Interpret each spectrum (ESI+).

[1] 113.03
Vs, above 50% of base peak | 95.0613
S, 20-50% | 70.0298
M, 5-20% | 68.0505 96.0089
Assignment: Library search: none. No confident formula. By mass alone: 68.0505 C4H6N+. Elutes at 5.6 min.

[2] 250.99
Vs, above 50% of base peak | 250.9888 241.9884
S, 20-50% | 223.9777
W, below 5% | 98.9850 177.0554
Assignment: Reads as inorganic or metal-containing ion. Elutes at 5.5 min.

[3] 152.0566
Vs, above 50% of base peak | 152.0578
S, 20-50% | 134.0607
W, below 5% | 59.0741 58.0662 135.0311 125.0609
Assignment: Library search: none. No confident formula. Elutes at 5.6 min.

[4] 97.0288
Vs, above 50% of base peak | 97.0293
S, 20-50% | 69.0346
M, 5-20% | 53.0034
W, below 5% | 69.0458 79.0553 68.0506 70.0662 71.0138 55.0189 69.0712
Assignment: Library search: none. No confident formula. By mass alone: 71.0138 C3H3O2+, 69.0346 C4H5O+, 55.0189 C3H3O+. Elutes at 5.5 min.

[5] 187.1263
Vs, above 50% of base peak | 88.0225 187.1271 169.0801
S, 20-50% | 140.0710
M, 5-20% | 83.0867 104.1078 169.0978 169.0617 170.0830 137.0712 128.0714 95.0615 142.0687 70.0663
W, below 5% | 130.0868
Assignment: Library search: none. No confident formula. By mass alone: 83.0867 C6H11+, 70.0663 C4H8N+. Elutes at 5.5 min.

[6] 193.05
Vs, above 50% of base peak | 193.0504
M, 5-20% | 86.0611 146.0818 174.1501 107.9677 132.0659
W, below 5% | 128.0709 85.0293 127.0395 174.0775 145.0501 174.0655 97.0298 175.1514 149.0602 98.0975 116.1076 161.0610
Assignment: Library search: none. No confident formula. By mass alone: 146.0818 C6H12NO3+, 132.0659 C5H10NO3+, 86.0611 C4H8NO+, 85.0293 C4H5O2+. Elutes at 5.5 min.

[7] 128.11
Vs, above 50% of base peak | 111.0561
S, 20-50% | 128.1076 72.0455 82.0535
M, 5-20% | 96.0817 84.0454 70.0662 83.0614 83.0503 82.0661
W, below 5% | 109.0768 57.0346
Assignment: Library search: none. No confident formula. By mass alone: 83.0503 C5H7O+, 72.0455 C3H6NO+, 70.0662 C4H8N+. Elutes at 5.5 min.

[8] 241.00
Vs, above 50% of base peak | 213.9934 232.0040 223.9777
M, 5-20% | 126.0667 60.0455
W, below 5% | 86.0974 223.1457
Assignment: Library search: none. No confident formula. Elutes at 5.5 min.

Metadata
Instrument: Q Exactive
Preparation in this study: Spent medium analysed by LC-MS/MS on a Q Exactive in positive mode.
Sample: method: Q Exactive, positive mode, LC-MS/MS; treatment: no bacteria (control); material: spent medium; run type: medium control
Study: Avena isolates exudates uptake
